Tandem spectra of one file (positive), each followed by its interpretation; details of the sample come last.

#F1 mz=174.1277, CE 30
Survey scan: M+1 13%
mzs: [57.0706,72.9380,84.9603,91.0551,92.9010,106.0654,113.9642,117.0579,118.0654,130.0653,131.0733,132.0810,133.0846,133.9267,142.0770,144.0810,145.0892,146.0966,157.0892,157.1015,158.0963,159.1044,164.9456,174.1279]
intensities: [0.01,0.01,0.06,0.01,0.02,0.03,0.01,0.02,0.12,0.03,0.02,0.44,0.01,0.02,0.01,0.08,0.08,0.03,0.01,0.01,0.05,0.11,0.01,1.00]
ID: Likely 2,2,4-Trimethyl-1,2-dihydroquinoline, CC1=CC(C)(C)Nc2ccccc21 (C12H15N, [M+H]+). Likely class: Quinolines and derivatives. (p = 0.88). tR 413 s.
Ranked candidates for C12H15N [M+H]+: 2,2,4-Trimethyl-1,2-dihydroquinoline, CC1=CC(C)(C)Nc2ccccc21, p=88% | something else, p=12%
Assigned peaks: 106.0654 C7H8N+ (loss of C5H8) | 118.0654 C8H8N+ (loss of C4H8) | 130.0653 C9H8N+ (loss of C3H8) | 132.0810 C9H10N+ (loss of C3H6) | 144.0810 C10H10N+ (loss of C2H6) | 145.0892 C10H11N+• | 146.0966 C10H12N+ (loss of C2H4) | 158.0963 C11H12N+ (loss of CH4) | 159.1044 C11H13N+• | 174.1279 C12H16N+ (precursor)

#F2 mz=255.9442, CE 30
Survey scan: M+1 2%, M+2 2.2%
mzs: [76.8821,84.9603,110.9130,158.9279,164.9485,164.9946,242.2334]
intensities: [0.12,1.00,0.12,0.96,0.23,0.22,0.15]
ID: Reads as inorganic or metal-containing ion. This scan alone may not settle the call. (p = 0.78). tR 410 s.

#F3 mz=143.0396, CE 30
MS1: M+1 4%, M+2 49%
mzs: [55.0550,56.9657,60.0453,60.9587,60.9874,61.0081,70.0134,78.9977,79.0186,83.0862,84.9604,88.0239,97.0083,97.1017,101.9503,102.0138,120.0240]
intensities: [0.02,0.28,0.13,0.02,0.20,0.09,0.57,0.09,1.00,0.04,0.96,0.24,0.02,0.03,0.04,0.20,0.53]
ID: No confident formula. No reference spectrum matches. tR 411 s.

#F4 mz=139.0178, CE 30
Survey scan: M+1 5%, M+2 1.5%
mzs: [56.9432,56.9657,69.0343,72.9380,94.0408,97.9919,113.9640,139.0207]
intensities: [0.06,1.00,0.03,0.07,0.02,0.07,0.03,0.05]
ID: Reads as inorganic or metal-containing ion. (p = 0.80). tR 412 s.

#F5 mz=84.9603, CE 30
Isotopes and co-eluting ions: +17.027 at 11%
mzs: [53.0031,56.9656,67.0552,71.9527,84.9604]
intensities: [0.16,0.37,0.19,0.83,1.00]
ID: Reads as inorganic or metal-containing ion. (p = 0.80). tR 412 s.

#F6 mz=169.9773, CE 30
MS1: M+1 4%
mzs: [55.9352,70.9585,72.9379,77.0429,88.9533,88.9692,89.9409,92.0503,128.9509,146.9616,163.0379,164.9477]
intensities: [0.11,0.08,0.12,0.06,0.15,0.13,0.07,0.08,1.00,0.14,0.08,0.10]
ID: Reads as inorganic or metal-containing ion. (p = 0.80). tR 411 s.

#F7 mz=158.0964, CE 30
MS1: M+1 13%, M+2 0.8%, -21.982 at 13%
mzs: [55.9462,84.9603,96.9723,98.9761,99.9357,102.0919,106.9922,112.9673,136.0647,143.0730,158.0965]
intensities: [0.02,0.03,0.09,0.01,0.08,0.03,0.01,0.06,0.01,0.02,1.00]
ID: Tentative composition C11H12N+. Possibly formed in the source. tR 412 s.

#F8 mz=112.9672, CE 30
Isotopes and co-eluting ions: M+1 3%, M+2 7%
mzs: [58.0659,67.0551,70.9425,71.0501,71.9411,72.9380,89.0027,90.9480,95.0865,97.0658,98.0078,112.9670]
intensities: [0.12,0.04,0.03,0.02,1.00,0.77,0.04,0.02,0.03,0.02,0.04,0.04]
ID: Reads as inorganic or metal-containing ion. (p = 0.80). tR 411 s.

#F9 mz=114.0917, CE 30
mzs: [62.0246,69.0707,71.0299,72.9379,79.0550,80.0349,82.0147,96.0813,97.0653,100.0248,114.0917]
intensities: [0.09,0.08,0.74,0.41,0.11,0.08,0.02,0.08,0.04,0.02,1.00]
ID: Tentative composition C6H12NO+. Some main peaks are unassigned, so the spectrum may be mixed. The spectrum may be mixed. tR 411 s.

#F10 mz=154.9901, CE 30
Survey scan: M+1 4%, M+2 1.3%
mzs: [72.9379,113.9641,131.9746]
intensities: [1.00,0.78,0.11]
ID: Reads as inorganic or metal-containing ion. (p = 0.80). tR 412 s.

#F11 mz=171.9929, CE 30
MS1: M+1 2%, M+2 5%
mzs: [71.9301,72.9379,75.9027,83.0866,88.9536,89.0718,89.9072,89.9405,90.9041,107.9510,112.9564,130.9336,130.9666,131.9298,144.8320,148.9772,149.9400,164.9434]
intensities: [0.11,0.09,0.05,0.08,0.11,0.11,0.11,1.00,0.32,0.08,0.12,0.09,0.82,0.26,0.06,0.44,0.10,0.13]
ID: Reads as inorganic or metal-containing ion. (p = 0.80). tR 412 s.

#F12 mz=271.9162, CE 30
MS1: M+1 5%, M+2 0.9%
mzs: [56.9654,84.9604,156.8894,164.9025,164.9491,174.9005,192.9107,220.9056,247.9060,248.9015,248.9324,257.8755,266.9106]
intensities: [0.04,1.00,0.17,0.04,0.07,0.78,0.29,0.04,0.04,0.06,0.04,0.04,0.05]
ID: Reads as inorganic or metal-containing ion. (p = 0.80). tR 412 s.

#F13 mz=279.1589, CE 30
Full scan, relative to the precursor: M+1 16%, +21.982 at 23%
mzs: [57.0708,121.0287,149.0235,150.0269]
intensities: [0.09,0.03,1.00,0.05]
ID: Tentatively Dibutyl phthalate, CCCCOC(=O)c1ccccc1C(=O)OCCCC or a related isomer (C16H22O4, [M+H]+). Likely class: Benzene and substituted derivatives. (p = 0.68). tR 410 s.
Ranked candidates for C16H22O4 [M+H]+: Dibutyl phthalate, CCCCOC(=O)c1ccccc1C(=O)OCCCC, p=68% | Diisobutyl phthalate, CC(C)COC(=O)c1ccccc1C(=O)OCC(C)C, p=9% | something else, p=23%
Assigned peaks: 57.0708 C4H9+ | 149.0235 C8H5O3+

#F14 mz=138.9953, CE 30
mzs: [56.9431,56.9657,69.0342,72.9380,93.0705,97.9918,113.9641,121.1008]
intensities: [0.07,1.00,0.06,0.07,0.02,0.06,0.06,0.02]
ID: Reads as inorganic or metal-containing ion. (p = 0.80) The spectrum may be mixed. tR 409 s.

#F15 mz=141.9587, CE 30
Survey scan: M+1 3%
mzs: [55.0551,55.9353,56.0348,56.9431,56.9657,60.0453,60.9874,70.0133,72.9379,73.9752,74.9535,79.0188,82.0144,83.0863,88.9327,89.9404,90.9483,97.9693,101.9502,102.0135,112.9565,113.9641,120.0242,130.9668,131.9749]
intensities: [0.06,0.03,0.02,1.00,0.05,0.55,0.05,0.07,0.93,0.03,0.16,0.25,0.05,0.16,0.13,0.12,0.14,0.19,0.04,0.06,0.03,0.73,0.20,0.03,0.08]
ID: Reads as inorganic or metal-containing ion. (p = 0.80). tR 410 s.

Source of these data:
Organism or sample type: Homo sapiens
Acquired on: Thermo Q Exactive Orbitrap
Sample: strain: 5637 bladder cancer cell line; time: 24 h; material: cultured cells; method: positive mode, reversed phase; chromatography: Reversed phase; Acquity UPLC HSS T3 (150 x 2.1mm,1.8um); treatment: Hypoxia plus glucose restriction
Dataset: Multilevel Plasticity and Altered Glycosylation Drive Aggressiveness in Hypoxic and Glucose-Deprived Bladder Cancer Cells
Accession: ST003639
